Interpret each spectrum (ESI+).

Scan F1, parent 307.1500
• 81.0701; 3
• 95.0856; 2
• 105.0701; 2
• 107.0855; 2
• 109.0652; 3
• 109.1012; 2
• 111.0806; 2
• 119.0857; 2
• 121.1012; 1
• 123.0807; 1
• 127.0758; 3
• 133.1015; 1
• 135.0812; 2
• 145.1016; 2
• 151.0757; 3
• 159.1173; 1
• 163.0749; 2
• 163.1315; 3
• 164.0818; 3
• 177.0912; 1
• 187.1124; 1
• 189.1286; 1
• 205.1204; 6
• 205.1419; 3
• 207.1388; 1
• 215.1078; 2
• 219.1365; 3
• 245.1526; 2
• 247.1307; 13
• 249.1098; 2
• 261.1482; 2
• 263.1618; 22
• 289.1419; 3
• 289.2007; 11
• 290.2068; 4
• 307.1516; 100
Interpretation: Small ions: 151.0757 C9H11O2+, 145.1016 C11H13+, 133.1015 C10H13+, 127.0758 C7H11O2+, 121.1012 C9H13+, 119.0857 C9H11+, 111.0806 C7H11O+, 109.1012 C8H13+, 109.0652 C7H9O+, 107.0855 C8H11+, 105.0701 C8H9+, 95.0856 C7H11+, 81.0701 C6H9+. Eluted at 6.3 min.

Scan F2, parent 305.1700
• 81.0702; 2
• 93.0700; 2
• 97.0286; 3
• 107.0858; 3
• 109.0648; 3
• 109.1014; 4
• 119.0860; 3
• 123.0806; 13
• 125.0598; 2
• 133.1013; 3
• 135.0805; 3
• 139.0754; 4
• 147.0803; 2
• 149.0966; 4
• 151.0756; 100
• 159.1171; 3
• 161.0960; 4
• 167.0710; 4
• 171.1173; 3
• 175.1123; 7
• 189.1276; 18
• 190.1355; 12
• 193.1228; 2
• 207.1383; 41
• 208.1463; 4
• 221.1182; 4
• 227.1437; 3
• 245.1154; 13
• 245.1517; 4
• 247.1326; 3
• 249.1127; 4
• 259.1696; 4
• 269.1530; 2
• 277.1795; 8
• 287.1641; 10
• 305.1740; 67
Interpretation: Small ions: 123.0806 C8H11O+. Eluted at 6.7 min.

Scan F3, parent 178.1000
• 83.0857; 31 [C6H11+ (loss of C2H6ClNO)]
• 86.0059; 4
• 86.0602; 5 [C4H8NO+ (loss of C4H9Cl)]
• 88.0217; 11
• 91.0544; 50
• 97.1014; 47 [C7H13+ (loss of CH4ClNO)]
• 100.0758; 2
• 100.1123; 9 [C6H14N+ (loss of C2H3ClO)]
• 107.0731; 3
• 107.0856; 8
• 118.0653; 2
• 118.0729; 2
• 119.0494; 100
• 119.0855; 4
• 120.0444; 5
• 122.0966; 34
• 122.1210; 2
• 123.0388; 2
• 125.0963; 26
• 132.0113; 31
• 132.0807; 2
• 136.0764; 3
• 136.1119; 2
• 142.1225; 4
• 143.0366; 5
• 146.0602; 18
• 150.0551; 4
• 150.0918; 2
• 160.0753; 4
• 175.0754; 4
• 178.0990; 59 [C8H17ClNO+ (precursor)]
Interpretation: C8H17ClNO+; most likely C8H16ClNO as [M+H]+. No structure assigned. Eluted at 6.6 min.
Structure candidates for C8H16ClNO [M+H]+, most likely first: 0.52 8-chlorooctanamide, NC(=O)CCCCCCCCl; 0.48 not listed

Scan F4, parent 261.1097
• 91.0543; 1 [C7H7+ (loss of C6H11NaO4)]
• 93.0698; 2 [C7H9+ (loss of C6H9NaO4)]
• 95.0490; 1
• 105.0698; 1
• 107.0857; 1 [C8H11+ (loss of C5H7NaO4)]
• 109.0648; 2 [C7H9O+ (loss of C6H9NaO3)]
• 111.0440; 1 [C6H7O2+ (loss of C7H11NaO2)]
• 119.0858; 2 [C9H11+ (loss of C4H7NaO4)]
• 121.1012; 3 [C9H13+ (loss of C4H5NaO4)]
• 123.0800; 1
• 130.0650; 3
• 131.0857; 1 [C10H11+ (loss of C3H7NaO4)]
• 133.1014; 2 [C10H13+ (loss of C3H5NaO4)]
• 137.0965; 1
• 145.1015; 5 [C11H13+ (loss of C2H5NaO4)]
• 148.0761; 1
• 157.1020; 1 [C12H13+ (loss of CH5NaO4)]
• 159.0805; 2 [C11H11O+ (loss of C2H7NaO3)]
• 159.1170; 1 [C12H15+ (loss of CH3NaO4)]
• 161.0963; 2 [C11H13O+ (loss of C2H5NaO3)]
• 169.1014; 1
• 173.0961; 3 [C12H13O+ (loss of CH5NaO3)]
• 173.1329; 1
• 187.1119; 2 [C13H15O+ (loss of H3NaO3)]
• 197.0966; 1
• 197.1324; 1
• 201.0912; 2 [C13H13O2+ (loss of H5NaO2)]
• 201.1275; 2
• 205.0870; 1
• 215.1073; 1
• 215.1435; 2
• 219.1381; 1
• 233.1153; 26 [C12H18NaO3+ (loss of CO)]
• 243.1015; 3
• 243.1385; 3
• 261.1099; 100 [C13H18NaO4+ (precursor)]
Interpretation: Composition C13H18NaO4+; not identified further. This scan alone may not settle the call. Eluted at 6.2 min.

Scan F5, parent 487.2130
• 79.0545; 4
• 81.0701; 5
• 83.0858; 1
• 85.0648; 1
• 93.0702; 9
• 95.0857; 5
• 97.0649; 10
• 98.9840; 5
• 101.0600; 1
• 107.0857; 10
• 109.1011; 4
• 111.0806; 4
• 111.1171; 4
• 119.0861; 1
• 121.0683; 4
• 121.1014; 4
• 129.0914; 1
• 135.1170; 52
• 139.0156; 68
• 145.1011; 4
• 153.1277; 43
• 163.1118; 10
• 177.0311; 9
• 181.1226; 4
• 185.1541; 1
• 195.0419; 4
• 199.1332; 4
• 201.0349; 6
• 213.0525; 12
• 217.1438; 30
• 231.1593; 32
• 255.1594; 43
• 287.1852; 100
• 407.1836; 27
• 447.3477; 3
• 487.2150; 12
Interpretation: Small ions: 163.1118 C11H15O+, 153.1277 C10H17O+, 135.1170 C10H15+, 107.0857 C8H11+, 97.0649 C6H9O+, 93.0702 C7H9+, 81.0701 C6H9+. Formula candidates: C25H36NaO6S+ (score 0.24, explains 100%). Eluted at 6.5 min.

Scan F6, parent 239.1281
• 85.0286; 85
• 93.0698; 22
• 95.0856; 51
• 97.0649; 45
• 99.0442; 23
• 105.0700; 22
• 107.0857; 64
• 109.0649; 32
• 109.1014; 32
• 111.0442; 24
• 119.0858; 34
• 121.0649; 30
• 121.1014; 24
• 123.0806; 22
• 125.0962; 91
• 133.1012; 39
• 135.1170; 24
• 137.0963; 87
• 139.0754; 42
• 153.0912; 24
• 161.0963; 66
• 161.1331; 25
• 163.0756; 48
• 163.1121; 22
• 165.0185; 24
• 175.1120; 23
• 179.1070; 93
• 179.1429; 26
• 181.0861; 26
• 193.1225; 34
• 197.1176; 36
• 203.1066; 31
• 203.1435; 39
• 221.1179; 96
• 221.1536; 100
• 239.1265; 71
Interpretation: Neutral losses: H2O to 221.1179, C2H2O to 197.1176, C2H4O2 to 179.1070, C5H8O4 to 107.0857. Small ions: 163.1121 C11H15O+, 161.1331 C12H17+, 153.0912 C9H13O2+, 137.0963 C9H13O+, 135.1170 C10H15+, 133.1012 C10H13+, 125.0962 C8H13O+, 123.0806 C8H11O+, 121.1014 C9H13+, 121.0649 C8H9O+, 119.0858 C9H11+, 111.0442 C6H7O2+, 109.1014 C8H13+, 109.0649 C7H9O+, 107.0857 C8H11+, 105.0700 C8H9+, 99.0442 C5H7O2+, 97.0649 C6H9O+, 95.0856 C7H11+, 93.0698 C7H9+, 85.0286 C4H5O2+. Eluted at 6.5 min.

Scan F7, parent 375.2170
• 108.0809; 15
• 109.0648; 4 [C7H9O+]
• 119.0856; 3 [C9H11+]
• 123.0806; 7 [C8H11O+]
• 133.1013; 3 [C10H13+]
• 135.0805; 8 [C9H11O+]
• 138.0915; 3
• 149.0599; 3 [C9H9O2+]
• 149.0965; 4 [C10H13O+]
• 150.0916; 24
• 151.0756; 15 [C9H11O2+]
• 161.0964; 3 [C11H13O+]
• 163.0757; 5 [C10H11O2+]
• 163.1121; 3 [C11H15O+]
• 167.0706; 8 [C9H11O3+]
• 173.1327; 5 [C13H17+]
• 177.0909; 3 [C11H13O2+ (loss of C11H18O3)]
• 189.1275; 8 [C13H17O+ (loss of C9H14O4)]
• 195.1018; 17 [C11H15O3+ (loss of C11H16O2)]
• 199.1120; 4 [C14H15O+ (loss of C8H16O4)]
• 207.1382; 13 [C13H19O2+ (loss of C9H12O3)]
• 220.0606; 3
• 227.1067; 5 [C15H15O2+ (loss of C7H16O3)]
• 255.1013; 4
• 259.1330; 10 [C16H19O3+ (loss of C6H12O2)]
• 273.1606; 4
• 283.1688; 4 [C19H23O2+ (loss of C3H8O3)]
• 287.1274; 5 [C17H19O4+ (loss of C5H12O)]
• 297.1837; 3
• 301.1529; 12
• 315.1201; 5
• 315.1955; 6 [C20H27O3+ (loss of C2H4O2)]
• 325.1800; 9 [C21H25O3+ (loss of CH6O2)]
• 343.1915; 11 [C21H27O4+ (loss of CH4O)]
• 357.1674; 3
• 375.2173; 100 [C22H31O5+ (precursor)]
Interpretation: C22H31O5+; most likely C22H30O5 as [M+H]+. No structure assigned. Eluted at 6.6 min.

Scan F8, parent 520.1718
• 107.0857; 8 [C8H11+]
• 140.0688; 8
• 150.0553; 56 [C8H8NO2+]
• 162.0554; 8 [C9H8NO2+]
• 184.0737; 8
• 204.0662; 48 [C11H10NO3+]
• 239.0812; 7 [C14H11N2O2+]
• 252.0900; 7
• 265.0974; 20 [C16H13N2O2+]
• 266.1051; 7
• 281.0924; 7 [C16H13N2O3+]
• 293.0925; 16 [C17H13N2O3+]
• 294.1005; 17 [C17H14N2O3+•]
• 295.1069; 9
• 320.0791; 9
• 321.0875; 40 [C18H13N2O4+ (loss of C9H13NO4)]
• 323.1017; 6
• 333.0864; 19 [C19H13N2O4+ (loss of C8H13NO4)]
• 341.1147; 22 [C18H17N2O5+ (loss of C9H9NO3)]
• 351.0985; 6 [C19H15N2O5+ (loss of C8H11NO3)]
• 370.1561; 6 [C23H20N3O2+ (loss of C4H6O6)]
• 380.1390; 8 [C24H18N3O2+ (loss of C3H8O6)]
• 396.1366; 8
• 398.1501; 8 [C24H20N3O3+ (loss of C3H6O5)]
• 400.1305; 8 [C23H18N3O4+ (loss of C4H8O4)]
• 408.1352; 17 [C25H18N3O3+ (loss of C2H8O5)]
• 411.1191; 6 [C21H19N2O7+ (loss of C6H7NO)]
• 424.1301; 20 [C25H18N3O4+ (loss of C2H8O4)]
• 426.1435; 26 [C22H22N2O7+•]
• 428.1265; 19 [C26H20O6+•]
• 442.1344; 7
• 444.1563; 25 [C25H22N3O5+ (loss of C2H4O3)]
• 452.1234; 37 [C26H18N3O5+ (loss of CH8O3)]
• 470.1349; 100 [C26H20N3O6+ (loss of CH6O2)]
• 484.1499; 6 [C27H22N3O6+ (loss of 2 H2O)]
• 502.1570; 8
Interpretation: Tentative composition C27H26N3O8+. Eluted at 6.4 min.

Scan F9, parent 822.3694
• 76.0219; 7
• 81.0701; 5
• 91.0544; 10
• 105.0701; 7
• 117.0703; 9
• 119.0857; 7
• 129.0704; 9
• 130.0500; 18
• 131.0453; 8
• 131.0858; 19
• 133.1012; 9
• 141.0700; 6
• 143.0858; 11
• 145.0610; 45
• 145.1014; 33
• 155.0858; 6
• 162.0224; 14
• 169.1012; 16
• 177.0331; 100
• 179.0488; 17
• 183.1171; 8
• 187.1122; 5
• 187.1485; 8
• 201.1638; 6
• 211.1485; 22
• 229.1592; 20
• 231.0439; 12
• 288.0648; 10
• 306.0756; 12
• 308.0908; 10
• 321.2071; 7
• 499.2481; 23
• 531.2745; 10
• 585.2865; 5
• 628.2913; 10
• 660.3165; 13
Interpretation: Neutral losses: C6H10O5 to 660.3165. Small ions: 169.1012 C13H13+, 155.0858 C12H11+, 145.1014 C11H13+, 145.0610 C5H9N2O3+, 143.0858 C11H11+, 141.0700 C11H9+, 133.1012 C10H13+, 131.0858 C10H11+, 130.0500 C5H8NO3+, 129.0704 C10H9+, 119.0857 C9H11+, 117.0703 C9H9+, 105.0701 C8H9+, 91.0544 C7H7+, 81.0701 C6H9+. Eluted at 6.3 min.

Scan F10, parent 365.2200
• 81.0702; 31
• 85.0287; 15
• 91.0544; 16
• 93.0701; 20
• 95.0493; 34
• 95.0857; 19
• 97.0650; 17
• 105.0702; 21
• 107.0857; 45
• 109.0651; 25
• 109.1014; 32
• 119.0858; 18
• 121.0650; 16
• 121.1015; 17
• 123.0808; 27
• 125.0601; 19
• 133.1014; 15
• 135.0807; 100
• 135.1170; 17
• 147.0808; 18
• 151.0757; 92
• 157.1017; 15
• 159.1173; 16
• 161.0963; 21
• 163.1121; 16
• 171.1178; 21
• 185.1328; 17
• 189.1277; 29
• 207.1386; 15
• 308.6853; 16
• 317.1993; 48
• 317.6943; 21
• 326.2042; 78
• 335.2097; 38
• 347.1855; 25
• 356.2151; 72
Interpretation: Neutral losses: CH2O to 335.2097. Small ions: 163.1121 C11H15O+, 159.1173 C12H15+, 157.1017 C12H13+, 151.0757 C9H11O2+, 135.1170 C10H15+, 135.0807 C9H11O+, 133.1014 C10H13+, 125.0601 C7H9O2+, 123.0808 C8H11O+, 121.1015 C9H13+, 121.0650 C8H9O+, 119.0858 C9H11+, 109.1014 C8H13+, 109.0651 C7H9O+, 107.0857 C8H11+, 105.0702 C8H9+, 97.0650 C6H9O+, 95.0857 C7H11+, 95.0493 C6H7O+, 93.0701 C7H9+, 91.0544 C7H7+, 85.0287 C4H5O2+, 81.0702 C6H9+. Commonly read as 91.0544 (benzyl or tropylium), though other structures fit. Eluted at 6.3 min.

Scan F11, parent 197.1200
• 79.0545; 2
• 81.0701; 2
• 91.0543; 4 [C7H7+ (loss of C4H10O3)]
• 93.0700; 11 [C7H9+ (loss of C4H8O3)]
• 95.0492; 4 [C6H7O+ (loss of C5H10O2)]
• 95.0856; 2
• 97.0648; 1
• 105.0700; 8 [C8H9+ (loss of C3H8O3)]
• 107.0856; 37 [C8H11+ (loss of C3H6O3)]
• 109.0649; 4
• 109.1013; 5 [C8H13+ (loss of C3H4O3)]
• 119.0856; 5 [C9H11+ (loss of C2H6O3)]
• 121.0650; 4 [C8H9O+ (loss of C3H8O2)]
• 121.1012; 1
• 123.0444; 2
• 123.0805; 6 [C8H11O+ (loss of C3H6O2)]
• 123.1169; 2
• 133.1013; 35 [C10H13+ (loss of CH2O2 + H2O)]
• 135.0814; 1
• 135.1169; 54 [C10H15+ (loss of CH2O3)]
• 137.0600; 3
• 137.0963; 8 [C9H13O+ (loss of C2H4O2)]
• 138.0663; 2
• 139.0754; 2
• 141.0549; 2
• 151.1120; 6 [C10H15O+ (loss of CH2O2)]
• 155.1069; 1
• 161.0963; 31 [C11H13O+ (loss of 2 H2O)]
• 165.0913; 3
• 179.1069; 100 [C11H15O2+ (loss of H2O)]
• 197.1174; 76 [C11H17O3+ (precursor)]
Interpretation: C11H17O3+; most likely C11H16O3 as [M+H]+. No structure assigned. Eluted at 6.2 min.
Structure candidates for C11H16O3 [M+H]+, most likely first: 0.29 Loliolide, CC1(C)CC(O)CC2(C)OC(=O)C=C12; 0.71 not listed

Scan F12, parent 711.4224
• 81.0701; 5 [C6H9+]
• 82.0654; 5 [C5H8N+]
• 84.0810; 4 [C5H10N+]
• 85.0287; 4 [C4H5O2+]
• 91.0543; 5 [C7H7+]
• 93.0701; 17 [C7H9+]
• 95.0493; 4 [C6H7O+]
• 105.0702; 5 [C8H9+]
• 107.0856; 21 [C8H11+]
• 109.0649; 6 [C7H9O+]
• 109.1015; 5 [C8H13+]
• 110.0966; 17 [C7H12N+]
• 124.1118; 3
• 131.0856; 4 [C10H11+]
• 133.1011; 5 [C10H13+]
• 135.0806; 42 [C9H11O+]
• 135.1167; 17 [C10H15+]
• 145.1013; 9 [C11H13+]
• 147.1166; 3
• 149.0961; 4 [C10H13O+]
• 157.1017; 5 [C12H13+]
• 159.1170; 5 [C12H15+]
• 161.0961; 3 [C11H13O+]
• 171.1179; 8 [C13H15+]
• 197.1321; 4 [C15H17+]
• 209.1327; 8 [C16H17+]
• 211.1491; 5 [C16H19+]
• 235.1476; 3
• 249.1640; 3
• 497.3391; 4 [C30H45N2O4+]
• 616.3600; 4
• 657.3900; 10 [C40H53N2O6+ (loss of 3 H2O)]
• 675.4018; 27 [C40H55N2O7+ (loss of 2 H2O)]
• 676.3847; 9 [C40H54NO8+ (loss of H2O + NH3)]
• 693.4117; 82 [C40H57N2O8+ (loss of H2O)]
• 711.4237; 100 [C40H59N2O9+ (precursor)]
Interpretation: Tentative composition C40H59N2O9+. Eluted at 6.5 min.

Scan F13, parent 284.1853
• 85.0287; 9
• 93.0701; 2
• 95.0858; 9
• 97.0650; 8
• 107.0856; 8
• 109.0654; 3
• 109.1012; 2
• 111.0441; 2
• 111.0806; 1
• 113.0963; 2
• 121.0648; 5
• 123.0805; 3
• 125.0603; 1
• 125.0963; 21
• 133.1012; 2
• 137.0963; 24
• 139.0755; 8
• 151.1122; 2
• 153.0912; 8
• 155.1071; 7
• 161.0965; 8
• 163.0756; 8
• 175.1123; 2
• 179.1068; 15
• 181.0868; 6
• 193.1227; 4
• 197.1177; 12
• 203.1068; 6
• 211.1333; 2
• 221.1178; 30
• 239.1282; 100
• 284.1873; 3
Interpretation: Neutral losses: C2H7N to 239.1282. Formula candidates: C15H26NO4+ (score 0.55, explains 88%). If C15H26NO4+: peaks explained: 239.1282 C13H19O4+, 221.1178 C13H17O3+, 203.1068 C13H15O2+, 197.1177 C11H17O3+, 181.0868 C10H13O3+, 179.1068 C11H15O2+, 155.1071 C9H15O2+, 153.0912 C9H13O2+, 139.0755 C8H11O2+, 137.0963 C9H13O+, 125.0963 C8H13O+, 121.0648 C8H9O+, 107.0856 C8H11+, 97.0650 C6H9O+, 95.0858 C7H11+, 85.0287 C4H5O2+. Eluted at 6.3 min.

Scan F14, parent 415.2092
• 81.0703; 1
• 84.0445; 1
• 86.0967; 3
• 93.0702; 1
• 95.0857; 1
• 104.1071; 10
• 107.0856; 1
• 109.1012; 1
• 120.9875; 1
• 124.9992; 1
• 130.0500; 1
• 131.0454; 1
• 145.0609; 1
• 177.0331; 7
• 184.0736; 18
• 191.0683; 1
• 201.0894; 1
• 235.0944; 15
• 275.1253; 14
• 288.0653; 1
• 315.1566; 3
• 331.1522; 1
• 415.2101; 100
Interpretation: Small ions: 145.0609 C5H9N2O3+, 130.0500 C5H8NO3+, 104.1071 C5H14NO+, 95.0857 C7H11+, 86.0967 C5H12N+, 81.0703 C6H9+. Commonly read as 104.1071 (choline), though other structures fit. Formula candidates: C20H27N6O4+ (score 0.09, explains 86%). Eluted at 6.5 min.

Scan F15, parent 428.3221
• 81.0702; 2
• 87.0444; 1
• 89.0599; 3
• 91.0544; 3
• 95.0856; 2
• 97.0652; 3
• 101.0599; 13 [C5H9O2+]
• 101.0963; 5 [C6H13O+]
• 103.0755; 61 [C5H11O2+]
• 105.0701; 1
• 107.0858; 1
• 115.0756; 11 [C6H11O2+]
• 117.0547; 6 [C5H9O3+]
• 117.0912; 82 [C6H13O2+]
• 119.0858; 4
• 129.0278; 2
• 131.0705; 9 [C6H11O3+]
• 131.0854; 2
• 145.1015; 2
• 154.0867; 2
• 155.1069; 5 [C9H15O2+]
• 157.1017; 1
• 161.1176; 30 [C8H17O3+]
• 164.1077; 1
• 175.1332; 27 [C9H19O3+]
• 179.1285; 2
• 208.1331; 1
• 219.1593; 13 [C11H23O4+]
• 233.1753; 7 [C12H25O4+ (loss of C8H21NO4)]
• 236.1650; 1
• 237.1701; 7 [C11H25O5+ (loss of C9H21NO3)]
• 277.2007; 3
• 295.2117; 4
• 353.2554; 3
• 410.2287; 100
• 411.2970; 17 [C20H43O8+ (loss of NH3)]
Interpretation: C20H46NO8+; most likely C20H42O8 as [M+NH4]+. No structure assigned. Eluted at 6.3 min.

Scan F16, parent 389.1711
• 95.0495; 2
• 120.0812; 2
• 122.0964; 4
• 123.0806; 2
• 136.0759; 5 [C8H10NO+]
• 148.0758; 4 [C9H10NO+]
• 150.0556; 2
• 152.0709; 45 [C8H10NO2+]
• 163.1118; 2
• 165.0914; 2
• 166.0865; 53 [C9H12NO2+]
• 180.1021; 2
• 194.0815; 100 [C10H12NO3+ (loss of C10H13NO3)]
• 196.0972; 2
• 204.0661; 2
• 208.0972; 78 [C11H14NO3+ (loss of C9H11NO3)]
• 283.1078; 8 [C16H15N2O3+ (loss of C4H10O3)]
• 315.2520; 3
• 361.1760; 3
Interpretation: C20H25N2O6+; most likely C20H24N2O6 as [M+H]+. No structure assigned. Eluted at 6.4 min.
Structure candidates for C20H24N2O6 [M+H]+, most likely first: 0.45 COC(=O)CCc1c(Cc2[nH]c(C=O)c(C)c2CCC(=O)O)[nH]c(C=O)c1C; 0.55 not listed

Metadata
Organism or sample type: Pseudo-nitzschia hasleana
Acquired on: Q-Exactive
Preparation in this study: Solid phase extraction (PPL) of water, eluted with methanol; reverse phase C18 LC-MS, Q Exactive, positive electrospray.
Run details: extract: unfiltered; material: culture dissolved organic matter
Title: Pseudonitzschia Metabolomes
